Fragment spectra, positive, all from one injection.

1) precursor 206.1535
strong (>30%): 206.154 [precursor] 184.970 91.055 [C7H7+]
medium (5-30%): 190.064 189.068 179.003 174.988 149.073 135.092 114.093 [C6H12NO+ (loss of C7H8)]
Result: Tentative composition C13H20NO+. (p = 0.88). Retention 0.7 min.

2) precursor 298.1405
strong (>30%): 192.077 [C9H10N3O2+] 149.073 123.092 [C7H11N2+]
medium (5-30%): 216.123 [C10H18NO4+ (loss of C3H2N2O)] 202.107 [C9H16NO4+ (loss of C4H4N2O)] 193.138 151.087 [C8H11N2O+] 143.094 123.117 [C9H15+] 89.061 [C4H9O2+]
Result: Ion C13H20N3O5+, likely [M+H]+ of C13H19N3O5; structure open. Class: Benzene and substituted derivatives. (p = 0.96). Retention 2.2 min.

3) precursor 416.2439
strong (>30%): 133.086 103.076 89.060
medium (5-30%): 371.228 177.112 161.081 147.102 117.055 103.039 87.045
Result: Low-mass fragments fit 117.055 C5H9O3+, 103.039 C4H7O3+, 89.060 C4H9O2+, 87.045 C4H7O2+. Often a marker: 89.060 (polyethylene glycol unit); isomers are possible. Retention 2.4 min.

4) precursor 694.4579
strong (>30%): 147.102 [C7H15O3+] 133.086 103.076 [C5H11O2+] 89.060 [C4H9O2+]
medium (5-30%): 694.457 [precursor] 387.153 177.112 [C8H17O4+] 117.091 [C6H13O2+] 104.080 87.045 [C4H7O2+]
Result: Ion C31H68NO15+, likely [M+NH4]+ of C31H64O15; structure open. Class: Organooxygen compounds. (p = 0.82). Retention 3.0 min.

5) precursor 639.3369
strong (>30%): 639.335 [precursor]
medium (5-30%): 331.126 [C11H23O11+]
weak (<5%): 597.297 332.129
Result: Ion C28H56KO13+, likely [M+K]+ of C28H56O13; structure open. This ion alone may not settle the call. (p = 0.85). Retention 3.6 min.

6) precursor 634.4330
strong (>30%): 147.101 [C7H15O3+] 103.076 [C5H11O2+] 101.060 [C5H9O2+]
medium (5-30%): 328.118 207.113 133.086 104.080 89.060 [C4H9O2+]
weak (<5%): 87.046 [C4H7O2+] 86.097
Result: Tentative composition C29H64NO13+. This scan alone may not settle the call. (p = 0.72). Retention 3.6 min.

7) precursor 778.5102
strong (>30%): 778.515 [precursor] 147.102 [C7H15O3+] 103.076 [C5H11O2+] 89.060 [C4H9O2+] 87.045 [C4H7O2+]
medium (5-30%): 173.117 [C9H17O3+] 133.086 129.091 [C7H13O2+] 117.091 [C6H13O2+] 85.065 [C5H9O+]
Result: Tentative composition C36H76NO16+. This ion alone may not settle the call. (p = 0.73). Retention 3.8 min.

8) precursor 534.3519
strong (>30%): 147.102 [C7H15O3+ from *CCOCCOCCOC] 133.086 103.076 [C5H11O2+ from *CCOCCOC] 89.060 [C4H9O2+]
medium (5-30%): 463.194 363.106 225.043 177.112 [C8H17O4+] 173.081 [C8H13O4+] 155.070
Result: [M+NH4]+ of C23H48O12, probably COCCOCCOCCOCCOCCOCCOCCOCCOCCOCCOCCO. (p = 0.73). Retention 4.6 min.
Ranked candidates for C23H48O12 [M+NH4]+: COCCOCCOCCOCCOCCOCCOCCOCCOCCOCCOCCO: 73%; none of these: 27%

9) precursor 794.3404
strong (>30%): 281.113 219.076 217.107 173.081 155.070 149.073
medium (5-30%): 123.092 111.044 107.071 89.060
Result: Low-mass fragments fit 107.071 C4H11O3+, 89.060 C4H9O2+. Often a marker: 89.060 (polyethylene glycol unit); isomers are possible. Retention 4.8 min.

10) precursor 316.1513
strong (>30%): 208.102 155.070
medium (5-30%): 271.206 173.081 [C8H13O4+] 156.076 127.075 [C7H11O2+] 118.088 [C5H12NO2+] 111.044 [C6H7O2+] 100.052 83.050 [C5H7O+]
Result: Tentative composition C13H22N3O6+. (p = 0.63). Retention 5.5 min.

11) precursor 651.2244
strong (>30%): 337.104 155.070
medium (5-30%): 338.108 218.110 217.107 173.081 [C8H13O4+] 156.074 111.044 [C6H7O2+] 103.076 [C5H11O2+] 89.060
Result: Ion formula C36H36NaO10+; adduct and structure open. This scan alone may not settle the call. (p = 0.95). Retention 5.7 min.

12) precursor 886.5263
strong (>30%): 397.212 133.086 103.076 [C5H11O2+] 89.060 [C4H9O2+]
medium (5-30%): 517.322 398.215 219.076 [C11H11N2O3+] 177.112 [C8H17O4+] 147.101 [C7H15O3+] 123.081 [C8H11O+]
Result: Tentative composition C44H76N3O15+. (p = 0.52). Retention 6.0 min.

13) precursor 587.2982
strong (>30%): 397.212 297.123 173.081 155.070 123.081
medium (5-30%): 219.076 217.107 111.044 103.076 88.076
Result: Low-mass fragments fit 88.076 C4H10NO+. Formula candidates: C31H43N2O9+ (97% of fragment height). Retention 6.1 min.

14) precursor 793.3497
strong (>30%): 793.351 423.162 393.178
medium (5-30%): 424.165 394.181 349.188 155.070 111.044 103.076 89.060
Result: Low-mass fragments fit 89.060 C4H9O2+. Often a marker: 89.060 (polyethylene glycol unit); isomers are possible. Retention 7.0 min.

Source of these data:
Sample origin: Homo sapiens
Mass spectrometer: Q Exactive
Study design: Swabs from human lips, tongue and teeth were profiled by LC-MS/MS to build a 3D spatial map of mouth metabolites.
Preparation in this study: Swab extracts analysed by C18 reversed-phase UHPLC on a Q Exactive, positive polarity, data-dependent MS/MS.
Method: C18 RP-UHPLC, Q Exactive, positive mode
Material: mouth swab
Data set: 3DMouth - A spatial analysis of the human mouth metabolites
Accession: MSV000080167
